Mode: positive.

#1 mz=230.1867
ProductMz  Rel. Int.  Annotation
60.0446  2  C2H6NO+
60.0810  4  C3H10N+
84.0809  12  C5H10N+
116.0709  2  C5H10NO2+
126.0914  20  C7H12NO+
127.0326  2
129.1020  2  C6H13N2O+
152.1067  2  C9H14NO+ (loss of C2H10N2O)
154.0862  10
171.1128  20  C8H15N2O2+ (loss of C3H9N)
186.1062  2
212.1102  2
212.1284  3
230.1865  100  C11H24N3O2+ precursor
What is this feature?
Tentative composition C11H24N3O2+. Class: Carboxylic acids and derivatives. (p = 0.68). It comes off at 1.0 min.
Possible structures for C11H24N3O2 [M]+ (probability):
[(5R)-5-acetamido-6-amino-6-oxohexyl]-trimethylazanium, CC(=O)NC(CCCC[N+](C)(C)C)C(N)=O (0.40)
other (0.60)

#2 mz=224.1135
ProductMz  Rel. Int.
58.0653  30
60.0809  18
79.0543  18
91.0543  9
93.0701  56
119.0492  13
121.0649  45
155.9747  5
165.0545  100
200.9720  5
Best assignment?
Tentative composition C8H18NO6+. This spectrum alone may not be enough to confirm it. It comes off at 1.0 min.

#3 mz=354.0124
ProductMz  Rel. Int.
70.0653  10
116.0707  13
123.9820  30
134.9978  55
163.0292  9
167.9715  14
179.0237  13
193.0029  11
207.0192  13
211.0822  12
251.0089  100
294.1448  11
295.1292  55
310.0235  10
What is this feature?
Fragments with one fitting formula: 116.0707 C5H10NO2+, 70.0653 C4H8N+. It comes off at 1.1 min.

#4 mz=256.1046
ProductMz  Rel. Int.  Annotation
83.0492  7  C5H7O+
100.0759  2  C5H10NO+
115.0392  10  C5H7O3+
126.0549  2  C6H8NO2+
156.0516  7
180.0515  5  C6H6N5O2+ (loss of C3H8O2)
188.1028  7  C7H14N3O3+ (loss of C2N2O)
210.0973  3
213.0986  5  C8H13N4O3+ (loss of HNCO)
221.0666  2  C9H9N4O3+ (loss of H2O + NH3)
238.0695  2  C9H10N4O4+•
238.0926  6  C9H12N5O3+ (loss of H2O)
238.1444  4
256.1032  100  C9H14N5O4+ precursor
Best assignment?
C9H14N5O4+; most likely C9H13N5O4 as [M+H]+. No structure assigned. (p = 0.77). It comes off at 1.2 min.

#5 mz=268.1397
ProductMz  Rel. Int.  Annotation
59.0494  13  C3H7O+
69.0448  12
85.0286  100  C4H5O2+
85.0649  13  C5H9O+
87.0442  15  C4H7O2+
99.0444  21  C5H7O2+
111.0444  9  C6H7O2+
116.0708  14
129.0547  10  C6H9O3+
136.0618  34
143.0704  9  C7H11O3+
161.0808  57  C7H13O4+
227.1029  20
250.1073  18
Identity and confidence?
C10H22NO7+; most likely C10H18O7 as [M+NH4]+. No structure assigned. (p = 0.75). It comes off at 1.3 min.

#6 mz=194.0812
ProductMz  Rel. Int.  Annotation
58.0653  6  C3H8N+
107.0492  1  C7H7O+ (loss of C3H5NO2)
135.0439  16  C8H7O2+ (loss of C2H5NO)
148.0757  1  C9H10NO+ (loss of CH2O2)
152.0708  1  C8H10NO2+ (loss of C2H2O)
176.0702  2  C10H10NO2+ (loss of H2O)
194.0810  100  C10H12NO3+ precursor
Identity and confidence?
Composition C10H12NO3+; not identified further. A better scan would help confirm this. (p = 0.95). It comes off at 2.1 min.
Possible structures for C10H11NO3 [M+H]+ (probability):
Phenylacetylglycine, O=C(O)CNC(=O)Cc1ccccc1 (0.20)
other (0.80)

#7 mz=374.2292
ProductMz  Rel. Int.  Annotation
86.0966  100  C5H12N+
148.0607  9  C5H10NO4+
199.1804  54  C11H23N2O+
213.1242  5  C10H17N2O3+
227.1758  24  C12H23N2O2+
261.1443  7  C11H21N2O5+
What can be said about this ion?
Tentatively Ile-Ile-Glu, CCC(C)C(N)C(=O)NC(C(=O)NC(CCC(=O)O)C(=O)O)C(C)CC or a related isomer (C17H31N3O6, [M+H]+). (p = 0.51). It comes off at 2.7 min.
Possible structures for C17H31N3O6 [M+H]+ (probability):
Ile-Ile-Glu, CCC(C)C(N)C(=O)NC(C(=O)NC(CCC(=O)O)C(=O)O)C(C)CC (0.16)
Leu-Leu-Glu, CC(C)CC(N)C(=O)NC(CC(C)C)C(=O)NC(CCC(=O)O)C(=O)O (0.10)
Ile-Leu-Glu, CCC(C)C(N)C(=O)NC(CC(C)C)C(=O)NC(CCC(=O)O)C(=O)O (0.07)
Leu-Ile-Glu, CCC(C)C(NC(=O)C(N)CC(C)C)C(=O)NC(CCC(=O)O)C(=O)O (0.05)
other (0.62)

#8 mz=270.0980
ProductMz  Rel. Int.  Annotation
72.0808  20  C4H10N+
84.0446  54  C4H6NO+
89.0599  4  C4H9O2+
101.0713  100
103.0394  6  C4H7O3+
114.0916  47  C6H12NO+
142.0864  21  C7H12NO2+
155.0577  15  C7H9NO3+•
164.0705  16  C9H10NO2+
252.0868  21  C12H14NO5+ (loss of H2O)
270.0969  39  C12H16NO6+ precursor
What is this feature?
C12H16NO6+; most likely C12H15NO6 as [M+H]+. No structure assigned. (p = 0.81). It comes off at 2.8 min.

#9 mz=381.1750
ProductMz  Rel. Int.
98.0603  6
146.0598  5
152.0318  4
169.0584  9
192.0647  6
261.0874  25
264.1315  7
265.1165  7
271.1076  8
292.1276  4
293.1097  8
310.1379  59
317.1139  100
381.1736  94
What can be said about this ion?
Composition C15H26N4NaO6+; not identified further. This ion alone may not settle the call. It comes off at 2.8 min.

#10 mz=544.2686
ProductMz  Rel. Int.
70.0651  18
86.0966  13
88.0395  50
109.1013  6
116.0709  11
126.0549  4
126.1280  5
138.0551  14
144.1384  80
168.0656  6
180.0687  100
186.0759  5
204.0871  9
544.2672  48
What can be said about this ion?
Fragments with one fitting formula: 116.0709 C5H10NO2+, 109.1013 C8H13+, 88.0395 C3H6NO2+, 86.0966 C5H12N+, 70.0651 C4H8N+. Often a marker: 70.0651 (proline immonium); isomers are possible. It comes off at 3.0 min.

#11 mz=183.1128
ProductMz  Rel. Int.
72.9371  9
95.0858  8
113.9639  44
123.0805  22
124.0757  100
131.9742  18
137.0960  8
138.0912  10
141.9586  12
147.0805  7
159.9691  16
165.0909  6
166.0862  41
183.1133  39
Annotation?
Likely inorganic or metal-containing ion. A better scan would help confirm this. (p = 0.78). It comes off at 3.0 min.

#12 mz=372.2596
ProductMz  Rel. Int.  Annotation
87.0442  8  C4H7O2+
89.0599  100  C4H9O2+
98.0968  6
99.0442  13  C5H7O2+
103.0394  8  C4H7O3+
130.1590  11
133.0858  81  C6H13O3+
143.0704  8  C7H11O3+
151.0968  7  C6H15O4+
177.1121  28  C8H17O4+
227.1387  6
239.1499  7  C10H23O6+
255.1707  6
327.2018  86  C14H31O8+ (loss of C2H7N)
Which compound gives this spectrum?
C16H38NO8+; most likely C16H34O8 as [M+NH4]+. No structure assigned. (p = 0.83). It comes off at 3.0 min.
Possible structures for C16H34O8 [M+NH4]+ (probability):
CCOCCOCCOCCOCCOCCOCCOCCO (0.30)
CCC(O)COCCOCCOCCOCCOCCOCCO (0.05)
other (0.65)

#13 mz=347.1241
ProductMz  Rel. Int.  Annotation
138.0545  8  C7H8NO2+
166.0497  9  C8H8NO3+
182.0809  9  C9H12NO3+
226.0867  11  C14H12NO2+
241.0974  14  C14H13N2O2+
268.0971  10  C16H14NO3+ (loss of CH5NO3)
269.0922  10  C15H13N2O3+ (loss of C2H6O3)
283.1080  8  C16H15N2O3+ (loss of CH2O2 + H2O)
287.1027  19  C15H15N2O4+ (loss of C2H4O2)
301.1185  27  C16H17N2O4+ (loss of CH2O2)
311.1021  8  C17H15N2O4+ (loss of 2 H2O)
319.1304  9  C16H19N2O5+ (loss of CO)
329.1130  14  C17H17N2O5+ (loss of H2O)
347.1243  100  C17H19N2O6+ precursor
Which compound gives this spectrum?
C17H19N2O6+; most likely C17H18N2O6 as [M+H]+. No structure assigned. (p = 0.78). It comes off at 3.3 min.

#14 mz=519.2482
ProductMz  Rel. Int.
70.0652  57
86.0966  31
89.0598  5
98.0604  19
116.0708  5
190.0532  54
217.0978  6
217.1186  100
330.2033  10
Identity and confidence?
Fragments with one fitting formula: 116.0708 C5H10NO2+, 98.0604 C5H8NO+, 86.0966 C5H12N+, 70.0652 C4H8N+. Often a marker: 86.0966 (leucine or isoleucine immonium), 70.0652 (proline immonium); isomers are possible. It comes off at 3.3 min.

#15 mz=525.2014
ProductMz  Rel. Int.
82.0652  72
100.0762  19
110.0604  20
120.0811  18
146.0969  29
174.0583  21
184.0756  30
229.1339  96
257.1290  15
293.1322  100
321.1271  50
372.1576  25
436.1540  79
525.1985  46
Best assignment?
Fragments with one fitting formula: 146.0969 C10H12N+, 120.0811 C8H10N+, 110.0604 C6H8NO+, 100.0762 C5H10NO+, 82.0652 C5H8N+. Often a marker: 120.0811 (phenylalanine immonium); isomers are possible. Candidate ion formulas, none certain: C23H33N4O8S+, score 0.15. It comes off at 3.4 min.

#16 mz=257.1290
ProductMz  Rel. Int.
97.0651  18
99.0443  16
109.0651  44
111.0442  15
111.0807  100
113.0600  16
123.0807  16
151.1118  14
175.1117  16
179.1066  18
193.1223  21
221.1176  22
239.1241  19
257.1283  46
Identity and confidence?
Fragments with one fitting formula: 123.0807 C8H11O+, 113.0600 C6H9O2+, 111.0807 C7H11O+, 109.0651 C7H9O+, 99.0443 C5H7O2+, 97.0651 C6H9O+. Candidate ion formulas, none certain: C15H17N2O2+, score 0.48. It comes off at 3.5 min.

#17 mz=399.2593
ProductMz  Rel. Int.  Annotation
69.0446  8
69.0699  6  C5H9+
81.0701  10  C6H9+
87.0443  13  C4H7O2+
89.0599  100  C4H9O2+
97.0651  6  C6H9O+
99.0807  41  C6H11O+
125.0961  17  C8H13O+
130.1589  8
133.0858  51  C6H13O3+
177.1121  19  C8H17O4+
283.1738  10  C12H27O7+
381.1951  6
399.2563  16  C18H39O9+ precursor
Best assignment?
C18H39O9+; most likely C18H38O9 as [M+H]+. No structure assigned. Class: Organooxygen compounds. (p = 0.90). It comes off at 3.6 min.
Possible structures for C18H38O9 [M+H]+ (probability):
CCC(CO)(COCCOCCOCCO)COCCOCCOCCO (in silico) (0.08)
CCC(COCCOCCO)(COCCOCCO)COCCOCCO (0.05)
other (0.87)

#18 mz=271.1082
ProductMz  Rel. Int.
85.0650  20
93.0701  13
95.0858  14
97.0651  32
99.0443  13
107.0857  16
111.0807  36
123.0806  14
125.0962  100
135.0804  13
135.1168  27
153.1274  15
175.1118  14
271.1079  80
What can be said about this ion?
Candidate ion formulas, none certain: C15H15N2O3+, score 0.52; C13H20O4P+, score 0.13. If right, neutral C15H14N2O3, [M+H]+. Assuming C15H15N2O3+: assigned ions: 175.1118 C12H15O+, 135.0804 C9H11O+, 123.0806 C8H11O+, 111.0807 C7H11O+, 107.0857 C8H11+, 99.0443 C5H7O2+, 97.0651 C6H9O+, 95.0858 C7H11+, 93.0701 C7H9+, 85.0650 C5H9O+. It comes off at 3.6 min.

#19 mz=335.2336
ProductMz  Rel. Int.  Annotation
84.0808  4  C5H10N+
89.0599  5
98.0603  6  C5H8NO+
114.0915  11  C6H12NO+
126.0550  3  C6H8NO2+
133.1011  25  C10H13+
135.0804  13  C9H11O+
142.0498  3  C6H8NO3+
143.1179  24  C7H15N2O+
155.1179  4  C8H15N2O+
175.1119  4  C12H15O+
193.0856  5  C11H13O3+
317.1129  5
335.2330  100  C19H31N2O3+ precursor
What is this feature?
C19H31N2O3+; most likely C19H30N2O3 as [M+H]+. No structure assigned. (p = 0.77). It comes off at 3.6 min.

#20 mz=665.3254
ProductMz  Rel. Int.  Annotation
70.0651  13  C4H8N+
74.0600  14  C3H8NO+
86.0964  9  C5H12N+
88.0395  52  C3H6NO2+
102.0554  7  C4H8NO2+
120.0657  100  C4H10NO3+
128.1436  7  C8H18N+
130.0495  8  C5H8NO3+
133.0856  8  C6H13O3+
186.1121  6  C9H16NO3+
214.1071  31  C10H16NO4+
217.0827  18  C8H13N2O5+
315.1545  25  C14H23N2O6+
421.1024  7
Identity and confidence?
C28H49N4O14+; most likely C14H24N2O7 as [2M+H]+. No structure assigned. Class: Carboxylic acids and derivatives. This ion alone may not settle the call. (p = 0.84). It comes off at 3.7 min.

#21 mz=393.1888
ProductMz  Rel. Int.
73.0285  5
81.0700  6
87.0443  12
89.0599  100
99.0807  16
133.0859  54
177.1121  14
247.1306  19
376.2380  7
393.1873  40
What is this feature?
Neutral losses: C6H10O4 to 247.1306. Fragments with one fitting formula: 99.0807 C6H11O+, 89.0599 C4H9O2+, 87.0443 C4H7O2+, 81.0700 C6H9+. Often a marker: 89.0599 (polyethylene glycol unit); isomers are possible. Candidate ion formulas, none certain: C19H30NaO7+, score 0.18. It comes off at 4.2 min.

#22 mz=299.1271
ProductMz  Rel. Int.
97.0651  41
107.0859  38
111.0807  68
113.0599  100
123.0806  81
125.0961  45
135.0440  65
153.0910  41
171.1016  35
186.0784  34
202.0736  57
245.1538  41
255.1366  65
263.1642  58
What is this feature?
Neutral losses: CO2 to 255.1366. Fragments with one fitting formula: 113.0599 C6H9O2+, 111.0807 C7H11O+, 107.0859 C8H11+, 97.0651 C6H9O+. It comes off at 4.7 min.

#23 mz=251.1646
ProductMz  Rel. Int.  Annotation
59.0493  59  C3H7O+
85.0649  25  C5H9O+
95.0493  24  C6H7O+
95.0857  32  C7H11+
107.0858  39  C8H11+
111.0443  35  C6H7O2+
121.1013  24  C9H13+
123.0806  44  C8H11O+
151.0754  35  C9H11O2+
175.1120  24  C12H15O+ (loss of C3H8O2)
215.1429  27  C15H19O+ (loss of 2 H2O)
233.1175  45
233.1541  67  C15H21O2+ (loss of H2O)
251.1645  100  C15H23O3+ precursor
What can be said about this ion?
C15H23O3+; most likely C15H22O3 as [M+H]+. No structure assigned. (p = 0.84). It comes off at 4.9 min.

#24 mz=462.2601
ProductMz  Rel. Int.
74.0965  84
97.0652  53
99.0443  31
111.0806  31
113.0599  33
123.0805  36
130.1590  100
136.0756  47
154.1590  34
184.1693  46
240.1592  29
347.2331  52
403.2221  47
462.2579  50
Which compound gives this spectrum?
Fragments with one fitting formula: 154.1590 C10H20N+, 130.1590 C8H20N+, 113.0599 C6H9O2+, 111.0806 C7H11O+, 99.0443 C5H7O2+, 97.0652 C6H9O+, 74.0965 C4H12N+. Candidate ion formulas, none certain: C24H36N3O6+, score 0.23. It comes off at 5.1 min.

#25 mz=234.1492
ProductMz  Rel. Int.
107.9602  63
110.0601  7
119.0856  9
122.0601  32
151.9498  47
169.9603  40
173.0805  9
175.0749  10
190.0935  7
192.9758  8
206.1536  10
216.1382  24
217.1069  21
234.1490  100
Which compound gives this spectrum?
Tentative composition C14H20NO2+. It comes off at 5.2 min.

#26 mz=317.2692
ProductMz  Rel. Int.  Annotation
69.0335  52  C4H5O+
71.0492  42  C4H7O+
74.0965  41
81.0700  96  C6H9+
95.0857  95  C7H11+
107.0858  67  C8H11+
109.1014  100  C8H13+
121.1014  59  C9H13+
123.1169  69  C9H15+
135.0804  73  C9H11O+
263.2369  41  C18H31O+ (loss of 3 H2O)
281.2479  67  C18H33O2+ (loss of 2 H2O)
282.1780  41
299.2012  41
Annotation?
C18H37O4+; most likely C18H36O4 as [M+H]+. No structure assigned. (p = 0.89). It comes off at 5.3 min.

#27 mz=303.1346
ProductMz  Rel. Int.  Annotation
81.0710  6
93.0703  6  C7H9+
95.0859  5  C7H11+
97.0653  5  C6H9O+
107.0859  6  C8H11+
109.0651  5  C7H9O+
109.1013  5  C8H13+
119.0857  6  C9H11+
121.1013  5  C9H13+
177.1274  4  C12H17O+
229.1345  13  C14H17N2O+ (loss of C2H2O3)
257.1286  100  C15H17N2O2+ (loss of CH2O2)
285.1227  13  C16H17N2O3+ (loss of H2O)
303.1328  26  C16H19N2O4+ precursor
Best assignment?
Tentative composition C16H19N2O4+. This spectrum alone may not be enough to confirm it. (p = 0.64). It comes off at 5.8 min.

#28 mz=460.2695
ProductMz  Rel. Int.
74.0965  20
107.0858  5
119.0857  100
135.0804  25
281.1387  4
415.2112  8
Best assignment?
Candidate ion formulas, none certain: C26H38NO6+, score 0.73. Assuming C26H38NO6+: main product ions: 415.2112 C24H31O6+, 281.1387 C15H21O5+, 135.0804 C9H11O+, 119.0857 C9H11+, 107.0858 C8H11+, 74.0965 C4H12N+. It comes off at 6.9 min.

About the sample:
Study organism: Cyanobacteria
Acquired on: Q Exactive
Preparation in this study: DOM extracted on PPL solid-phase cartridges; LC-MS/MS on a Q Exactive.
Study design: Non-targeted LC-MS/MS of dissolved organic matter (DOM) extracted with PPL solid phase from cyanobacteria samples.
Extract: PPL solid phase extraction
Material: dissolved organic matter PPL extract
Title: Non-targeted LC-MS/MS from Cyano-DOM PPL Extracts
